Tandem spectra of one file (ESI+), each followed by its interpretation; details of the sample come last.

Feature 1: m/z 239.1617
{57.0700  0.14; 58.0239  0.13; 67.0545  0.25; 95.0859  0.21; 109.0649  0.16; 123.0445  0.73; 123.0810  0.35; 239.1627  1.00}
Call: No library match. Ranked ion formulas (unconfirmed): C12H24NaO3+ 0.19. Low-mass fragments fit 57.0700 C4H9+. The spectrum may be mixed. RT = 532 s CE 35.

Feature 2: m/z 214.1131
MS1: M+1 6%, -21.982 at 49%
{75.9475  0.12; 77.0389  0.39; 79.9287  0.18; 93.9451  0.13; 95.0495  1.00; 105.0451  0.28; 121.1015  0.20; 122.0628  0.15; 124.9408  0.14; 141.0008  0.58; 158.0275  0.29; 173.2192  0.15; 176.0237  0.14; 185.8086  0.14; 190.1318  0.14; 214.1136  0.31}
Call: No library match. Formula: undetermined. RT = 534 s CE 35.

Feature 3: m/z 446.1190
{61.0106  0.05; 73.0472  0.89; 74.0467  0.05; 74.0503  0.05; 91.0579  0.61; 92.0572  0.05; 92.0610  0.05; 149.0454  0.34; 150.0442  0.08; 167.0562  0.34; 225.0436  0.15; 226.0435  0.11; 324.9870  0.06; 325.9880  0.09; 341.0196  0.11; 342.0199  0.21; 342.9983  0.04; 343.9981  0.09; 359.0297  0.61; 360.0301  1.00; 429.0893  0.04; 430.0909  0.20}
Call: Likely siloxane background ion. RT = 532 s CE 35.

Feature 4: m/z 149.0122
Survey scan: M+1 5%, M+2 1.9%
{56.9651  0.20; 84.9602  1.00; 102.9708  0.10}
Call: Probably not a sample metabolite as such: calcium adduct ion, CaC3H9O4+. RT = 535 s CE 35.

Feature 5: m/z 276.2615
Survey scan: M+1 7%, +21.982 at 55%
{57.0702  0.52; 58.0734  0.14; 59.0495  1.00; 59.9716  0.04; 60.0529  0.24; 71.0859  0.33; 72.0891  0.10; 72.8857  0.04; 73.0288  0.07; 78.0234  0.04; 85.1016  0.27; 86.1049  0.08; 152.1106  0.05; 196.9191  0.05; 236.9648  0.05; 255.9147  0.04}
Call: C16H35O3+; most likely C16H34O3 as [M+H]+. No structure assigned. The selected precursor is its M+1 isotope peak. RT = 534 s CE 35.

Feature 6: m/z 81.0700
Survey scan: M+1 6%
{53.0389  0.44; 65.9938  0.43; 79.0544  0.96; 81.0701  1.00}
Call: Ion formula C6H9+; adduct and structure open. A better scan would help confirm this. RT = 532 s CE 35.

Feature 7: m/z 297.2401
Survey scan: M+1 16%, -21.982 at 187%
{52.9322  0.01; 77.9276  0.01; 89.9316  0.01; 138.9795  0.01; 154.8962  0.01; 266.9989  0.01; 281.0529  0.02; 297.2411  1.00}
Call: Ion formula C16H34NaO3+; adduct and structure open. Another ion of the same compound would help confirm this. RT = 535 s CE 35.

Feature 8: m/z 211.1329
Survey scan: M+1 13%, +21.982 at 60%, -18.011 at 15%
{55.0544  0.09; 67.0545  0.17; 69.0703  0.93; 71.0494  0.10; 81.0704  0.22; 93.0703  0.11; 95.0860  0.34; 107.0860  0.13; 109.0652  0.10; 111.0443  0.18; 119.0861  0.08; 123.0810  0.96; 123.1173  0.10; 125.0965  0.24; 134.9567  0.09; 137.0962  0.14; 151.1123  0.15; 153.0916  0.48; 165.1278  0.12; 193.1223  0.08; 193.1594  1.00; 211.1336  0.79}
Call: Ion formula C12H19O3+; adduct and structure open. RT = 534 s CE 35.
Peaks: 211.1336 = C12H19O3+ (precursor); 193.1223 = C12H17O2+ (H2O lost); 165.1278 = C11H17O+ (CH2O2 lost); 153.0916 = C9H13O2+ (C3H6O lost); 151.1123 = C10H15O+ (C2H4O2 lost); 137.0962 = C9H13O+ (C3H6O2 lost); 125.0965 = C8H13O+ (C4H6O2 lost); 123.1173 = C9H15+ (C3H4O3 lost); 123.0810 = C8H11O+ (C4H8O2 lost); 119.0861 = C9H11+ (C3H8O3 lost); 111.0443 = C6H7O2+; 109.0652 = C7H9O+; 107.0860 = C8H11+; 95.0860 = C7H11+; 93.0703 = C7H9+; 81.0704 = C6H9+; 71.0494 = C4H7O+; 69.0703 = C5H9+; 67.0545 = C5H7+; 55.0544 = C4H7+

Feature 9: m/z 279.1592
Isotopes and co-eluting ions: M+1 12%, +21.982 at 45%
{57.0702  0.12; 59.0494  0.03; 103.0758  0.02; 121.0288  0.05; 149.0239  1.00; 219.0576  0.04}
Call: [M+H]+ of C16H22O4; probably Dibutyl phthalate, CCCCOC(=O)c1ccccc1C(=O)OCCCC or a near isomer. Class: Benzene and substituted derivatives. RT = 536 s CE 35.
Possible structures for C16H22O4 [M+H]+ (probability): 82% Dibutyl phthalate, CCCCOC(=O)c1ccccc1C(=O)OCCCC; 6% Diisobutyl phthalate, CC(C)COC(=O)c1ccccc1C(=O)OCC(C)C; 12% not listed
Peaks: 149.0239 = C8H5O3+; 121.0288 = C7H5O2+; 57.0702 = C4H9+

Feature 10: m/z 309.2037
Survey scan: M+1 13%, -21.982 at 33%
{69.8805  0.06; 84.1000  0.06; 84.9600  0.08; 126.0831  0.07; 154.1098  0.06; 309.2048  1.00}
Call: Ion formula probably C16H30NaO4+. A better scan would help confirm this. RT = 536 s CE 35.

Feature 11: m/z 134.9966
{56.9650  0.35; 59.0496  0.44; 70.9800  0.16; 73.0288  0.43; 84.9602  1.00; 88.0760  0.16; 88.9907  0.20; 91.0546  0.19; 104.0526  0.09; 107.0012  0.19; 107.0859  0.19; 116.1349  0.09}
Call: Likely metal adduct ion. The spectrum may be mixed. RT = 532 s CE 35.

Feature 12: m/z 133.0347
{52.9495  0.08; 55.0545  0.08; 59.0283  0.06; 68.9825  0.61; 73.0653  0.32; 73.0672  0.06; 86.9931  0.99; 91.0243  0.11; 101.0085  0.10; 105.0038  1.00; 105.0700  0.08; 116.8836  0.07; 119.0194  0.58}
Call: Probably not a sample metabolite as such: magnesium adduct ion, MgC3H9O4+. The spectrum may be mixed. RT = 535 s CE 35.

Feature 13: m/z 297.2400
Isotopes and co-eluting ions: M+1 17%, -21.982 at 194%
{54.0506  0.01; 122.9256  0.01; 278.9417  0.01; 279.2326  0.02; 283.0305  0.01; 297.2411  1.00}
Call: Ion formula C16H34NaO3+; adduct and structure open. Another ion of the same compound would help confirm this. RT = 531 s CE 35.

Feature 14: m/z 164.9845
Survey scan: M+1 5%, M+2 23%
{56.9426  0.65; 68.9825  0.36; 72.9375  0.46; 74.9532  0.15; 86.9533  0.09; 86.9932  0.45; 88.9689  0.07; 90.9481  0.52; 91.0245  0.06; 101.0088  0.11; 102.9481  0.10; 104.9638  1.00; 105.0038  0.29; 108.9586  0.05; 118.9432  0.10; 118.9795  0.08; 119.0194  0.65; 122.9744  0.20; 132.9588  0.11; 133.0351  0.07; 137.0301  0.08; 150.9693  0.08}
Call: Likely inorganic or metal-containing ion. RT = 536 s CE 35.

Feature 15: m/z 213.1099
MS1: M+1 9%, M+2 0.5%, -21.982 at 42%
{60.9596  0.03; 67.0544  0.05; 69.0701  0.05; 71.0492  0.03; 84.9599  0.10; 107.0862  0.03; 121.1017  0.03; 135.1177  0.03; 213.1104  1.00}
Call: C9H18NaO4+; most likely C9H18O4 as [M+Na]+. No structure assigned. Another ion of the same compound would help confirm this. RT = 533 s CE 35.
Peaks: 213.1104 = C9H18NaO4+ (precursor); 121.1017 = C9H13+ (H5NaO4 lost); 107.0862 = C8H11+; 71.0492 = C4H7O+; 69.0701 = C5H9+; 67.0544 = C5H7+

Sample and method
Sample origin: Vibrio cholerae
Instrument: Thermo Fusion Orbitrap
Sample metadata: material: bacterial cells; strain: N16961 background; method: rp pos; sample source: Bacterial origin; factor: mutanat
Title: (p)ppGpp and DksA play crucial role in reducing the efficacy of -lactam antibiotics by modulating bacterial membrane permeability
